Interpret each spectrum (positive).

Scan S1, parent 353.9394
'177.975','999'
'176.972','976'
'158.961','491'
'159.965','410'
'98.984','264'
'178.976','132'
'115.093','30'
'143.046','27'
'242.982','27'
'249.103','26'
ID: Likely inorganic or metal-containing ion. RT 743 s. CE 40.

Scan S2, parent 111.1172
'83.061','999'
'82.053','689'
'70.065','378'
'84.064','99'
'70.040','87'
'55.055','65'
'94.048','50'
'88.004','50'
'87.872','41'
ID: Low-mass fragments fit 55.055 C4H7+. The spectrum may be mixed. RT 741 s. CE 40.

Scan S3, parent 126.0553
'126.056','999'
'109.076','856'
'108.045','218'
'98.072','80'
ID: Best ion formula, uncertain: C6H8NO2+. The spectrum may be mixed. RT 742 s. CE 40.

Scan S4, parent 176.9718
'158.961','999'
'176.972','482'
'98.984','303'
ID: Tentatively Medronic acid, O=P(O)(O)CP(=O)(O)O (CH6O6P2, [M+H]+). Likely class: Organic phosphonic acids and derivatives. RT 742 s. CE 40.
Possible structures for CH6O6P2 [M+H]+ (probability): Medronic acid, O=P(O)(O)CP(=O)(O)O: 54% | not listed: 46%
Assigned peaks: 176.972 precursor | 158.961 CH5O5P2+ (loss of H2O)

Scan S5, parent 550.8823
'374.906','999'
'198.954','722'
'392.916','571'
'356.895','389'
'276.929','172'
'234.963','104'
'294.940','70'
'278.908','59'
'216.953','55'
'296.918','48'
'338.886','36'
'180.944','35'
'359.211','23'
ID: Likely inorganic or metal-containing ion. The spectrum may be mixed. RT 742 s. CE 40.

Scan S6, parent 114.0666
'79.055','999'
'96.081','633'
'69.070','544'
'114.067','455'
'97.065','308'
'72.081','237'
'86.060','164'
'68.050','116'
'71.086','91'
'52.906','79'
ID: Best ion formula, uncertain: C4H8N3O+. This spectrum alone may not be enough to confirm it. The spectrum may be mixed. RT 740 s. CE 40.

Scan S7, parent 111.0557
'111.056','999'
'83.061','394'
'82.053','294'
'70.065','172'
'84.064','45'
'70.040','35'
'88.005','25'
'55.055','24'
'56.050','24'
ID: Likely Imidazole-4-acetaldehyde, O=CCc1c[nH]cn1 (C5H6N2O, [M+H]+). Likely class: Azoles. The spectrum may be mixed. RT 741 s. CE 40.
Possible structures for C5H6N2O [M+H]+ (probability): Imidazole-4-acetaldehyde, O=CCc1c[nH]cn1: 71% | not listed: 29%
Assigned peaks: 111.056 precursor | 83.061 C4H7N2+ (loss of CO) | 56.050 C3H6N+ (loss of C2HNO) | 55.055 C4H7+ (loss of CN2O)

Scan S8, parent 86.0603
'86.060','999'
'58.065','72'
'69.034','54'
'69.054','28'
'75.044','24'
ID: The ion is C4H8NO+. RT 743 s. CE 40.
Possible structures (probability): gamma-Aminobutyric acid, NCCCC(=O)O as [M+H-H2O]+: 30% | Methacrylamide, C=C(C)C(N)=O as [M+H]+: 6% | not listed: 64%
Assigned peaks: 86.060 precursor | 69.034 C4H5O+ (loss of NH3) | 58.065 C3H8N+ (loss of CO)

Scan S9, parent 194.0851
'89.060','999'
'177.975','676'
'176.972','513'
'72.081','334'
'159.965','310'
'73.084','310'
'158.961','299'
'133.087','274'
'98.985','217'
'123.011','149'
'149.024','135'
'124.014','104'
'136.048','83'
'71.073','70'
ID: The ion is C7H16NO3S+. Another ion of the same compound would help confirm this. Much of the strong signal is not assigned to this ion. The spectrum may be mixed. RT 738 s. CE 40.

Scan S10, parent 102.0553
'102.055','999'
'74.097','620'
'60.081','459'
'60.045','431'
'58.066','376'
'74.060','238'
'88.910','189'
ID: The ion is C4H8NO2+. The spectrum may be mixed. RT 738 s. CE 40.

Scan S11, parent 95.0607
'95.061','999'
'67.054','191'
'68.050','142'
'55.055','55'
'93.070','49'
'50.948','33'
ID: C5H7N2+; most likely C5H6N2 as [M+H]+. No structure assigned. RT 739 s. CE 40.

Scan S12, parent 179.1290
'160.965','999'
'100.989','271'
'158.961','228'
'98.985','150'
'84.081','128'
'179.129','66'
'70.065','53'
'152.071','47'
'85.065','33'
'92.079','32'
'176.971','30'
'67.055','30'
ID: Best ion formula, uncertain: C9H15N4+. This spectrum alone may not be enough to confirm it. Much of the strong signal is not assigned to this ion. The spectrum may be mixed. RT 739 s. CE 40.

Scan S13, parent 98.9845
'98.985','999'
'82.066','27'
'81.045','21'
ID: The ion is H4O4P+. Possibly formed in the source. RT 739 s. CE 40.

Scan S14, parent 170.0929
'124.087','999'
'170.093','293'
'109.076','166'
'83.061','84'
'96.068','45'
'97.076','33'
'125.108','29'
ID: Likely 1-Methyl-L-histidine, Cn1cnc(CC(N)C(=O)O)c1 (C7H11N3O2, [M+H]+). Likely class: Carboxylic acids and derivatives. RT 743 s. CE 40.
Possible structures for C7H11N3O2 [M+H]+ (probability): 1-Methyl-L-histidine, Cn1cnc(CC(N)C(=O)O)c1: 79% | 3-methylhistidine, Cn1cncc1CC(N)C(=O)O: 4% | not listed: 17%
Assigned peaks: 170.093 precursor | 124.087 C6H10N3+ (loss of CH2O2) | 109.076 C6H9N2+ (loss of CH3NO2) | 83.061 C4H7N2+ (*c1cn(C)cn1)

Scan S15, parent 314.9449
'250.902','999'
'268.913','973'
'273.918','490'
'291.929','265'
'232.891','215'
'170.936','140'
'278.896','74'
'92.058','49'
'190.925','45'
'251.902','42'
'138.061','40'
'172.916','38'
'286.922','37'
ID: Likely inorganic or metal-containing ion. RT 741 s. CE 40.

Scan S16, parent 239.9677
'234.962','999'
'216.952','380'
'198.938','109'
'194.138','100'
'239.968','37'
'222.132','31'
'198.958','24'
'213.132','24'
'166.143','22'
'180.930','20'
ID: Likely inorganic or metal-containing ion. RT 742 s. CE 40.

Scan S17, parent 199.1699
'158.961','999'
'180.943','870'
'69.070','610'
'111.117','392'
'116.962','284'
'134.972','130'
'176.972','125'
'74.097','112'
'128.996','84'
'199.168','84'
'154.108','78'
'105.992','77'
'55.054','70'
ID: The ion is C12H23O2+. Possibly formed in the source. The spectrum may be mixed. RT 742 s. CE 40.

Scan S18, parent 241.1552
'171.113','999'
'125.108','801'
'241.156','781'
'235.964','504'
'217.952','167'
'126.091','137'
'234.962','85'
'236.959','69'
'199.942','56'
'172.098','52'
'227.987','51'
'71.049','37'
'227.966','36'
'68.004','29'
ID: Best ion formula, uncertain: C12H21N2O3+. RT 743 s. CE 40.
Assigned peaks: 241.156 precursor | 172.098 C8H14NO3+ (loss of C4H7N) | 171.113 C8H15N2O2+ (loss of C4H6O) | 126.091 C7H12NO+ | 125.108 C7H13N2+

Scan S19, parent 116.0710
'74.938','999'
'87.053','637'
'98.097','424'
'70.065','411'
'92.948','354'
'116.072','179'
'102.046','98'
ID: Best ion formula, uncertain: C5H10NO2+. Possibly formed in the source. Much of the strong signal is not assigned to this ion. The spectrum may be mixed. RT 740 s. CE 40.

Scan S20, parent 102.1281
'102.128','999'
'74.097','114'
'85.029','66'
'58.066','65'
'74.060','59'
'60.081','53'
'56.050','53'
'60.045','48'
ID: Likely Triethylamine, CCN(CC)CC (C6H15N, [M+H]+). Likely class: Organonitrogen compounds. This scan alone may not settle the call. RT 743 s. CE 40.
Possible structures for C6H15N [M+H]+ (probability): Triethylamine, CCN(CC)CC: 76% | not listed: 24%
Assigned peaks: 102.128 precursor | 74.097 C4H12N+ (loss of C2H4) | 60.081 C3H10N+ (loss of C3H6) | 58.066 C3H8N+ (loss of C3H8)

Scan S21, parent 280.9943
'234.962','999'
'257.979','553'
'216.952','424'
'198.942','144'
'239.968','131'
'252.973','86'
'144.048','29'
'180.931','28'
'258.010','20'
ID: Likely inorganic or metal-containing ion. RT 741 s. CE 40.

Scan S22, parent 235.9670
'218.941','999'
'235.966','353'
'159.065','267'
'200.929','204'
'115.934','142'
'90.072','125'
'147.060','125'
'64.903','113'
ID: Likely inorganic or metal-containing ion. RT 742 s. CE 40.

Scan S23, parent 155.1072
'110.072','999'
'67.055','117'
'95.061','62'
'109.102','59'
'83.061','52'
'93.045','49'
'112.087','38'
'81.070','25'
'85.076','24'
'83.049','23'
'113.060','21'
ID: The ion is C9H15O2+. This scan alone may not settle the call. The spectrum may be mixed. RT 739 s. CE 40.

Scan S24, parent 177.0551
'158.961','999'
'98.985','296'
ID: The ion is C10H9O3+. Possibly formed in the source. Much of the strong signal is not assigned to this ion. The spectrum may be mixed. RT 739 s. CE 40.

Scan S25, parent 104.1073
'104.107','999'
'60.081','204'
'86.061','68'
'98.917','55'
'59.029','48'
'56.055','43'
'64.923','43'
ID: The ion is C5H14NO+. The spectrum may be mixed. RT 739 s. CE 40.

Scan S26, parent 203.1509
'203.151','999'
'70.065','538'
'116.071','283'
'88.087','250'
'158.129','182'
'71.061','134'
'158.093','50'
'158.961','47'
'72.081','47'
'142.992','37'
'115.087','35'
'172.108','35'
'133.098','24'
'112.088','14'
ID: Tentatively Symmetric dimethylarginine, CN=C(NC)NCCCC(N)C(=O)O (C8H18N4O2, [M+H]+). Likely class: Carboxylic acids and derivatives. RT 739 s. CE 40.
Possible structures for C8H18N4O2 [M+H]+ (probability): Symmetric dimethylarginine, CN=C(NC)NCCCC(N)C(=O)O: 53% | N,N-dimethylarginine, [H]N=C(NCCCC(N)C(=O)O)N(C)C: 12% | not listed: 35%
Assigned peaks: 203.151 precursor | 172.108 C7H14N3O2+ (loss of CH5N) | 158.129 C7H16N3O+ (loss of CH3NO) | 158.093 C6H12N3O2+ (loss of C2H7N) | 133.098 C5H13N2O2+ (loss of C3H6N2) | 116.071 C5H10NO2+ (loss of C3H9N3) | 115.087 C5H11N2O+ (loss of C3H8N2O) | 88.087 C3H10N3+ | 72.081 C4H10N+ | 71.061 C3H7N2+ | 70.065 C4H8N+

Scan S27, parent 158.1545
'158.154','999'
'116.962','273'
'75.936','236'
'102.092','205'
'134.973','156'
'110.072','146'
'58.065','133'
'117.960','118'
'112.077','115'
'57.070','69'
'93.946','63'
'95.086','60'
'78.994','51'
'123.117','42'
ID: Best ion formula, uncertain: C9H20NO+. RT 743 s. CE 40.

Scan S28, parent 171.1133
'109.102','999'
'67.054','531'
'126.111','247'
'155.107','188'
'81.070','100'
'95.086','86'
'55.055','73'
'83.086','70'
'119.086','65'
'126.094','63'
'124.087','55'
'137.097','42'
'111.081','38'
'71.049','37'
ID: The ion is C8H15N2O2+. RT 738 s. CE 40.

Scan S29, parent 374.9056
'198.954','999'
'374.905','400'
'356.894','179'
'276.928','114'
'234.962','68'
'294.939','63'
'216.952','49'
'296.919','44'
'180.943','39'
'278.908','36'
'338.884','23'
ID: Likely inorganic or metal-containing ion. The spectrum may be mixed. RT 740 s. CE 40.

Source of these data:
Instrument: Thermo Q Exactive HF-X Orbitrap
Study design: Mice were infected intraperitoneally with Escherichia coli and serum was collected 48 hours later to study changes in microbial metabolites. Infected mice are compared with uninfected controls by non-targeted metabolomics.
Method: positive ion data-dependent MS/MS
Run type: pooled QC
This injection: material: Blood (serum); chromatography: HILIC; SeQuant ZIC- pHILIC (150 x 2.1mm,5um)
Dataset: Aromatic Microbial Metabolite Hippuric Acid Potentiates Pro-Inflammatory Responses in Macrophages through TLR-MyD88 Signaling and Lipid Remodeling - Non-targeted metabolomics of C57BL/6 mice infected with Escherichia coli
